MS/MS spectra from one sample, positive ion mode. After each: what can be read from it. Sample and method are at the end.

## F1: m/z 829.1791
75.041/0.023
287.305/0.031
315.048/0.030
341.025/0.036
349.089/0.081 C15H18NaO8+
359.037/0.493 C15H12NaO9+
369.078/0.047 C14H18NaO10+
391.469/0.034
475.548/0.029
477.100/0.275 C20H22NaO12+
503.080/0.134 C21H20NaO13+
521.090/1.000
829.178/0.071 C36H38NaO21+ precursor
Interpretation: C36H38NaO21+; most likely C36H38O21 as [M+Na]+. No structure assigned. Another ion of the same compound would help confirm this. tR 4.2 min.

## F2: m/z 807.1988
127.039/0.022
147.044/1.000 C9H7O2+
153.018/0.137 C7H5O4+
165.054/0.067
167.034/0.104 C8H7O4+
171.028/0.141 C7H7O5+
291.086/0.066 C15H15O6+
309.095/0.075 C13H18NaO7+
747.278/0.026
Interpretation: C34H40NaO21+; most likely C34H40O21 as [M+Na]+. No structure assigned. Another ion of the same compound would help confirm this. tR 4.3 min.

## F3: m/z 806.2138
60.992/0.026
62.927/0.024
109.852/0.026
147.044/1.000 C9H7O2+
165.055/0.118 C9H9O3+
188.087/0.034
241.731/0.027
291.086/0.103 C15H15O6+
301.033/0.058 C15H9O7+
309.097/0.089 C15H17O7+
319.045/0.177 C15H11O8+
340.917/0.031
343.045/0.059 C17H11O8+
361.053/0.034
578.824/0.033
633.282/0.040
747.255/0.042
Interpretation: C36H40NO20+; most likely C36H36O20 as [M+NH4]+. No structure assigned. Likely class: Flavonoids. tR 4.4 min.

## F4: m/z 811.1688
185.042/0.209 C6H10NaO5+
203.052/0.051 C6H12NaO6+
331.077/0.028
341.027/0.914 C15H10NaO8+
503.080/1.000 C21H20NaO13+
766.965/0.021
811.169/0.078 C36H36NaO20+ precursor
Interpretation: C36H36NaO20+; most likely C36H36O20 as [M+Na]+. No structure assigned. Likely class: Flavonoids. tR 4.6 min.

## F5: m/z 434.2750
147.045/0.067 C9H7O2+
181.034/0.059 C5H9O7+
191.143/0.212 C13H19O+
207.975/0.071
209.154/0.154 C13H21O2+
227.163/1.000 C13H23O3+
310.889/0.069
434.274/0.331 C21H40NO8+ precursor
Interpretation: C21H40NO8+; most likely C21H36O8 as [M+NH4]+. No structure assigned. tR 4.6 min.

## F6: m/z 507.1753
219.017/0.073
231.018/0.028
237.028/0.046
249.028/0.023
284.737/0.021
291.038/0.021
329.127/0.201 C18H19NO5+•
334.945/0.020
347.137/0.818 C18H21NO6+•
365.149/0.026
434.023/0.023
461.169/1.000 C26H25N2O6+ (loss of CH2O2)
479.179/0.082
486.317/0.022
507.176/0.048 C27H27N2O8+ precursor
Interpretation: Best ion formula, uncertain: C27H27N2O8+. Another ion of the same compound would help confirm this. tR 5.1 min.

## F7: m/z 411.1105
131.050/0.082 C9H7O+
137.060/1.000 C8H9O2+
149.060/0.206 C9H9O2+
151.075/0.756 C9H11O2+
157.065/0.221 C11H9O+
161.059/0.265 C10H9O2+
161.096/0.086 C11H13O+
163.076/0.153 C10H11O2+
175.076/0.071 C11H11O2+
189.091/0.963 C12H13O2+
207.102/0.057 C12H15O3+
221.096/0.092 C16H13O+ (loss of C3H10O7S)
225.091/0.057 C15H13O2+ (loss of C4H10O6S)
249.090/0.134 C17H13O2+ (loss of C2H10O6S)
253.086/0.431 C16H13O3+ (loss of C3H10O5S)
253.122/0.342 C17H17O2+ (loss of C2H6O6S)
271.132/0.060 C17H19O3+ (loss of C2H4O5S)
272.104/0.085
281.117/0.338 C18H17O3+ (loss of CH6O5S)
285.112/0.699 C17H17O4+ (loss of C2H6O4S)
287.058/0.163 C12H15O6S+ (loss of C7H8O2)
287.126/0.231
299.127/0.175 C18H19O4+ (loss of CH4O4S)
313.144/0.621 C19H21O4+ (loss of H2O4S)
331.154/0.153 C19H23O5+ (loss of SO3)
337.050/0.069
337.384/0.112
411.115/0.362 C19H23O8S+ precursor
Interpretation: C19H23O8S+; most likely C19H22O8S as [M+H]+. No structure assigned. tR 5.2 min.

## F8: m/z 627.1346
119.049/0.026
147.044/1.000 C9H7O2+
165.055/0.045 C9H9O3+
291.086/0.041 C15H15O6+
319.044/0.135 C15H11O8+
337.399/0.040
343.044/0.103 C17H11O8+
361.057/0.048 C17H13O9+
409.054/0.041 C21H13O9+
512.785/0.023
Interpretation: [M+H]+ of C30H26O15; a weak lead is O=C(C=Cc1ccc(O)cc1)OCC1OC(Oc2c(-c3cc(O)c(O)c(O)c3)oc3cc(O)cc(O)c3c2=O)C(O)C(O)C1O or something close to it. Likely class: Flavonoids. tR 5.4 min.

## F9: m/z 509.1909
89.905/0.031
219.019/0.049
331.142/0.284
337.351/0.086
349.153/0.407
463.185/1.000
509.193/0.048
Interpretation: Candidate ion formulas, none certain: C27H29N2O8+ 0.48; C23H35NaO9P+ 0.16. Precursor loses CH2O2 to 463.185. tR 5.6 min.

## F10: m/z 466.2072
103.039/0.107 C4H7O3+
135.080/0.353 C9H11O+
160.028/0.041
161.864/0.044
173.097/0.079 C12H13O+
209.117/0.724 C12H17O3+
237.111/0.252 C13H17O4+
281.102/1.000 C14H17O6+ (loss of C9H15NO3)
428.213/0.052
Interpretation: Best ion formula, uncertain: C23H32NO9+. tR 5.8 min.

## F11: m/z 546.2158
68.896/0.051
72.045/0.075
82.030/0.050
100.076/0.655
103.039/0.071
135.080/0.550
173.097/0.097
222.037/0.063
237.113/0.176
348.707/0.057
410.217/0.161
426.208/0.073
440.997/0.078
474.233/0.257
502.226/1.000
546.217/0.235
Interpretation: Candidate ion formulas, none certain: C22H37NNaO13+ 0.61; C28H36NO8S+ 0.20. Top candidate: [M+Na]+ of C22H37NO13. If C22H37NNaO13+: main product ions: 502.226 C21H37NNaO11+, 426.208 C19H33NNaO8+, 237.113 C13H17O4+, 222.037 C8H9NNaO5+, 173.097 C12H13O+, 135.080 C9H11O+, 103.039 C4H7O3+, 100.076 C5H10NO+, 72.045 C3H6NO+. Precursor loses CO2 to 502.226. tR 5.8 min.

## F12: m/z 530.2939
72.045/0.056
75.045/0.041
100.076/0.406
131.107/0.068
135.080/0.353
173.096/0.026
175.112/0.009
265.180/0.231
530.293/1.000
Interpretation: Candidate ion formulas, none certain: C24H45NNaO10+ 0.52; C26H44NO10+ 0.16. Top candidate: [M+Na]+ of C24H45NO10. If C24H45NNaO10+: fragment formulas: 265.180 C16H25O3+, 173.096 C12H13O+, 135.080 C9H11O+, 131.107 C7H15O2+, 100.076 C5H10NO+, 75.045 C3H7O2+, 72.045 C3H6NO+. tR 7.0 min.

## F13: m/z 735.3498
184.073/0.108 C9H12O4+•
187.036/0.033
571.303/1.000 C34H44NaO6+ (loss of C9H8O3)
735.350/0.682 C43H52NaO9+ precursor
Interpretation: Best ion formula, uncertain: C43H52NaO9+. tR 7.7 min.

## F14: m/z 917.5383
69.071/0.039
69.079/0.038
84.999/0.040
85.096/0.042
187.901/0.054
406.385/0.060
470.237/0.047
492.180/0.061
517.227/0.207 C24H37O12+
535.238/0.078
545.205/0.062 C28H33O11+
547.753/0.063
551.232/0.192
552.235/0.483 C31H36O9+•
561.215/0.153 C32H33O9+
579.217/0.335
595.256/0.145 C33H39O10+
611.250/0.085 C33H39O11+
620.225/0.116 C34H36O11+•
621.233/0.352 C34H37O11+
639.243/1.000 C34H39O12+
746.051/0.055
885.534/0.059
899.535/0.233 C54H75O11+ (loss of H2O)
912.591/0.052
Interpretation: Tentatively CCCCOCCOCC(O)COc1ccc(C(C)(C)c2ccc(OCC3CO3)cc2)cc1 (C27H38O6, [2M+H]+). Another ion of the same compound would help confirm this. tR 7.9 min.

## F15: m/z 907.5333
553.221/1.000 C33H30N4NaO3+
597.209/0.028
629.235/0.161 C35H34N4NaO6+
907.531/0.104 C55H72N4NaO6+ precursor
Interpretation: Best ion formula, uncertain: C55H72N4NaO6+. tR 8.3 min.
Candidates for C55H72N4O6 [M+Na]+, with the chance of each: Pheophytin-b, C=Cc1c(C)c2cc3nc(c4c5[nH]c(cc6nc(cc1[nH]2)C(C=O)=C6CC)c(C)c5C(=O)C4C(=O)OC)C(CCC(=O)OCC=C(C)CCCC(C)CCCC(C)CCCC(C)C)C3C: 0.30; not listed: 0.70

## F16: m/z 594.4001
75.045/0.032
89.060/0.051
131.107/0.068 C7H15O2+
135.081/0.288 C9H11O+
145.122/0.029
173.096/0.118 C12H13O+
175.112/0.049 C12H15O+
191.107/0.024
265.180/1.000 C16H25O3+
297.169/0.024
353.232/0.075 C20H33O5+
Interpretation: Best ion formula, uncertain: C33H56NO8+. tR 8.3 min.

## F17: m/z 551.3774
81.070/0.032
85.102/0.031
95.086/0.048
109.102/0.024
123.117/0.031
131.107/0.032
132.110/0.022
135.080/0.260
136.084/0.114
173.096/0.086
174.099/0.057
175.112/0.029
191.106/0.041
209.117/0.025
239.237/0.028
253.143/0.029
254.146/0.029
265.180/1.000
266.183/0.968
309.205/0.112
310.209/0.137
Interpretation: Tentatively CCCCOCCOCC(O)COc1ccc(C(C)(C)c2ccc(OCC(O)COCCCC)cc2)cc1 (C31H48O7, [M+NH4]+). Likely class: Benzene and substituted derivatives. The selected precursor is its M+1 isotope peak. tR 8.4 min.

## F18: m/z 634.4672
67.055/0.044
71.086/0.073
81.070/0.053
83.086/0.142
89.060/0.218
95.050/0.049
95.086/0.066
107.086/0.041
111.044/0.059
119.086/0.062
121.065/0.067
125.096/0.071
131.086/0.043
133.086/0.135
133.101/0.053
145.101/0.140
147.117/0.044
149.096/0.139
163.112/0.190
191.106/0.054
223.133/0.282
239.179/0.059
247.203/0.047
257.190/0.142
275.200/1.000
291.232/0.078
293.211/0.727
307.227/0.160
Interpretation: Low-mass fragments fit 145.101 C11H13+, 133.101 C10H13+, 133.086 C6H13O3+, 125.096 C8H13O+, 119.086 C9H11+, 111.044 C6H7O2+, 95.086 C7H11+, 89.060 C4H9O2+, 83.086 C6H11+, 81.070 C6H9+, 71.086 C5H11+. Possible markers: 89.060 (polyethylene glycol unit). tR 8.5 min.

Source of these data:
Organism or sample type: Monolena
Mass spectrometer: Orbitrap Fusion
Sample: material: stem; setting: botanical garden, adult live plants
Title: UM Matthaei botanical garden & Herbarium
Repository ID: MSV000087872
